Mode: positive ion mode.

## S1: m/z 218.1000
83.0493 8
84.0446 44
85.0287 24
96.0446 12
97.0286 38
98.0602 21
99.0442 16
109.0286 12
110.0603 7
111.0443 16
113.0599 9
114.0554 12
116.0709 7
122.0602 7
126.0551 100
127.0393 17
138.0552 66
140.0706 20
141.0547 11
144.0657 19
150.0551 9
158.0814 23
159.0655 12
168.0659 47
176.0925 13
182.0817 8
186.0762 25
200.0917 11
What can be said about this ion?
Ion C9H16NO5+, likely [M+H]+ of C9H15NO5; structure open. RT 1.2 min.
Peaks:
200.0917 C9H14NO4+ (H2O lost)
186.0762 C8H12NO4+ (CH4O lost)
182.0817 C9H12NO3+ (2 H2O lost)
176.0925 C7H14NO4+ (C2H2O lost)
168.0659 C8H10NO3+ (CH6O2 lost)
159.0655 C7H11O4+ (C2H5NO lost)
158.0814 C7H12NO3+ (C2H4O2 lost)
150.0551 C8H8NO2+ (CH8O3 lost)
144.0657 C6H10NO3+ (C3H6O2 lost)
141.0547 C7H9O3+ (C2H7NO2 lost)
140.0706 C7H10NO2+ (C2H6O3 lost)
138.0552 C7H8NO2+ (C2H8O3 lost)
127.0393 C6H7O3+ (C3H9NO2 lost)
126.0551 C6H8NO2+ (C3H8O3 lost)
122.0602 C7H8NO+ (C2H8O4 lost)
116.0709 C5H10NO2+ (C4H6O3 lost)
114.0554 C5H8NO2+ (C4H8O3 lost)
113.0599 C6H9O2+ (C3H7NO3 lost)
111.0443 C6H7O2+ (C3H9NO3 lost)
110.0603 C6H8NO+ (C3H8O4 lost)
109.0286 C6H5O2+ (C3H11NO3 lost)
99.0442 C5H7O2+ (C4H9NO3 lost)
98.0602 C5H8NO+ (C4H8O4 lost)
97.0286 C5H5O2+ (C4H11NO3 lost)
96.0446 C5H6NO+ (C4H10O4 lost)
85.0287 C4H5O2+ (C5H11NO3 lost)
84.0446 C4H6NO+ (C5H10O4 lost)
83.0493 C5H7O+ (C4H9NO4 lost)

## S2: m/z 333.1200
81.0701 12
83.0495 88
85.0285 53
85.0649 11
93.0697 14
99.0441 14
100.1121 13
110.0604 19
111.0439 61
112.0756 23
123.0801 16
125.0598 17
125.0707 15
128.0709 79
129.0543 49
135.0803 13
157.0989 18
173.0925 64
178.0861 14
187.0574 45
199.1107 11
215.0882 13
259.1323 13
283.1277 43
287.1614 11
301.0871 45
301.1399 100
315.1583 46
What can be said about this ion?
Small ions: 173.0925 C7H13N2O3+, 135.0803 C9H11O+, 128.0709 C6H10NO2+, 125.0598 C7H9O2+, 112.0756 C6H10NO+, 111.0439 C6H7O2+, 110.0604 C6H8NO+, 100.1121 C6H14N+, 99.0441 C5H7O2+, 93.0697 C7H9+, 85.0649 C5H9O+, 85.0285 C4H5O2+, 83.0495 C5H7O+, 81.0701 C6H9+. RT 1.2 min.

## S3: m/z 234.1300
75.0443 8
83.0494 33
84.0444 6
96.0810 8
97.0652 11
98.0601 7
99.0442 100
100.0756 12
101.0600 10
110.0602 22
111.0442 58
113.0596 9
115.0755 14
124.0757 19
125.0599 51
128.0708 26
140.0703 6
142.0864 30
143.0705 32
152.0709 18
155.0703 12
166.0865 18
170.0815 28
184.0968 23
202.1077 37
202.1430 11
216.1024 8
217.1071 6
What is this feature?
Small ions: 96.0810 C6H10N+. RT 1.3 min.

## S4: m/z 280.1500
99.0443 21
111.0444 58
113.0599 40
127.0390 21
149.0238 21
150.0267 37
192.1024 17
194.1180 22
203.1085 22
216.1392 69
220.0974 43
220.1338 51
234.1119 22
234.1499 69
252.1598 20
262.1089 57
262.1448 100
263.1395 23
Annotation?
Small ions: 127.0390 C6H7O3+, 113.0599 C6H9O2+, 99.0443 C5H7O2+. RT 1.4 min.

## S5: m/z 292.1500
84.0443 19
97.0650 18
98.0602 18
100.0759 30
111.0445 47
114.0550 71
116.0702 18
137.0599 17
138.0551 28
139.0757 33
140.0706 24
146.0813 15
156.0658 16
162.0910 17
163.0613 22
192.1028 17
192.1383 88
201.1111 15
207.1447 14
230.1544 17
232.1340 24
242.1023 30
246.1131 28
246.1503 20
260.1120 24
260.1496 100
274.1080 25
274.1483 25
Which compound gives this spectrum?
Small ions: 156.0658 C7H10NO3+, 146.0813 C6H12NO3+, 140.0706 C7H10NO2+, 116.0702 C5H10NO2+, 114.0550 C5H8NO2+, 111.0445 C6H7O2+, 100.0759 C5H10NO+, 98.0602 C5H8NO+, 97.0650 C6H9O+, 84.0443 C4H6NO+. Often a marker: 84.0443 (glutamate or glutamine fragment); isomers are possible. RT 1.4 min.

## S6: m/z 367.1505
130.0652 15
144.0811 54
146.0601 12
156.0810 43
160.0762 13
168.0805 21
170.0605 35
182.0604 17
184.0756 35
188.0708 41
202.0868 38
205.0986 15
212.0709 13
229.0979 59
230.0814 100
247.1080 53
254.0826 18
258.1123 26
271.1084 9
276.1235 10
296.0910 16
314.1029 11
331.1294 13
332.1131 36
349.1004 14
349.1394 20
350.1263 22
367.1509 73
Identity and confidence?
Precursor loses H2O to 349.1394, H2O + NH3 to 332.1131, 2 H2O to 331.1294, C6H10O5 to 205.0986. Ranked ion formulas (unconfirmed): C17H23N2O7+ (89% of fragment height). The first would be C17H22N2O7 as [M+H]+. Under C17H23N2O7+: peaks explained: 349.1394 C17H21N2O6+, 332.1131 C17H18NO6+, 331.1294 C17H19N2O5+, 314.1029 C17H16NO5+, 296.0910 C17H14NO4+, 276.1235 C15H18NO4+, 271.1084 C15H15N2O3+, 258.1123 C15H16NO3+, 254.0826 C15H12NO3+, 247.1080 C13H15N2O3+, 230.0814 C13H12NO3+, 229.0979 C13H13N2O2+, 202.0868 C12H12NO2+, 188.0708 C11H10NO2+, 184.0756 C12H10NO+, 182.0604 C12H8NO+, 170.0605 C11H8NO+, 168.0805 C12H10N+, 160.0762 C10H10NO+, 156.0810 C11H10N+, 146.0601 C9H8NO+, 144.0811 C10H10N+, 130.0652 C9H8N+. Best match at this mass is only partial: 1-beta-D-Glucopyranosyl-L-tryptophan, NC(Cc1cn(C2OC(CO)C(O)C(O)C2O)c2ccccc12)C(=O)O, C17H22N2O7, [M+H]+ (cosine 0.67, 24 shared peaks). RT 1.4 min.

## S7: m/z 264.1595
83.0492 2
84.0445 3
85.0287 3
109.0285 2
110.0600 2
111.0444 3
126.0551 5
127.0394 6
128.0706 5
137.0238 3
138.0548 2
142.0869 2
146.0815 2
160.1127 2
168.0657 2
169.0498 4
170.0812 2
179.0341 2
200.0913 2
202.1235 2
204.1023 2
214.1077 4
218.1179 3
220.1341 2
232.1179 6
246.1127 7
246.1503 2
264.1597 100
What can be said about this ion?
Ion C15H22NO3+, likely [M+H]+ of C15H21NO3; structure open. This scan alone may not settle the call. RT 1.5 min.
Peaks:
264.1597 C15H22NO3+ (precursor)
220.1341 C13H18NO2+ (C2H4O lost)
218.1179 C13H16NO2+ (C2H6O lost)
204.1023 C12H14NO2+ (C3H8O lost)
202.1235 C13H16NO+ (C2H6O2 lost)
170.0812 C8H12NO3+ (C7H10 lost)
168.0657 C8H10NO3+ (C7H12 lost)
160.1127 C11H14N+ (C4H8O3 lost)
146.0815 C6H12NO3+ (C9H10 lost)
142.0869 C7H12NO2+ (C8H10O lost)
138.0548 C7H8NO2+ (C8H14O lost)
137.0238 C7H5O3+ (C8H17N lost)
128.0706 C6H10NO2+ (C9H12O lost)
127.0394 C6H7O3+ (C9H15N lost)
126.0551 C6H8NO2+ (C9H14O lost)
111.0444 C6H7O2+ (C9H15NO lost)
110.0600 C6H8NO+ (C9H14O2 lost)
109.0285 C6H5O2+ (C9H17NO lost)
85.0287 C4H5O2+ (C11H17NO lost)
84.0445 C4H6NO+ (C11H16O2 lost)
83.0492 C5H7O+ (C10H15NO2 lost)

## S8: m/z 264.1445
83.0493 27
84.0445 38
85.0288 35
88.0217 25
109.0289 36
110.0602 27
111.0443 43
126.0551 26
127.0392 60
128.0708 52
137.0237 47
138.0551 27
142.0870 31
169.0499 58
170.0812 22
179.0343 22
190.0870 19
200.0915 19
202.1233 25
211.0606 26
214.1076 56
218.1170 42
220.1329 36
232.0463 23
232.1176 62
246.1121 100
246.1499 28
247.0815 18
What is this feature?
Ion C11H22NO6+, likely [M+H]+ of C11H21NO6; structure open. This scan alone may not settle the call. RT 1.6 min.
Peaks:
232.1176 C10H18NO5+ (CH4O lost)
214.1076 C10H16NO4+ (CH6O2 lost)
200.0915 C9H14NO4+ (C2H8O2 lost)
170.0812 C8H12NO3+ (C3H10O3 lost)
169.0499 C8H9O4+ (C3H13NO2 lost)
142.0870 C7H12NO2+ (C4H10O4 lost)
138.0551 C7H8NO2+ (C4H14O4 lost)
137.0237 C7H5O3+ (C4H17NO3 lost)
128.0708 C6H10NO2+ (C5H12O4 lost)
127.0392 C6H7O3+ (C5H15NO3 lost)
126.0551 C6H8NO2+ (C5H14O4 lost)
111.0443 C6H7O2+ (C5H15NO4 lost)
110.0602 C6H8NO+ (C5H14O5 lost)
109.0289 C6H5O2+ (C5H17NO4 lost)
85.0288 C4H5O2+ (C7H17NO4 lost)
84.0445 C4H6NO+ (C7H16O5 lost)
83.0493 C5H7O+ (C6H15NO5 lost)

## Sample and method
Source given for the study: environmental samples
MS platform: Q Exactive
Material: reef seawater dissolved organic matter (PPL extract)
Extract: solid-phase extraction (PPL)
Setting: coral reef, Moorea
Study: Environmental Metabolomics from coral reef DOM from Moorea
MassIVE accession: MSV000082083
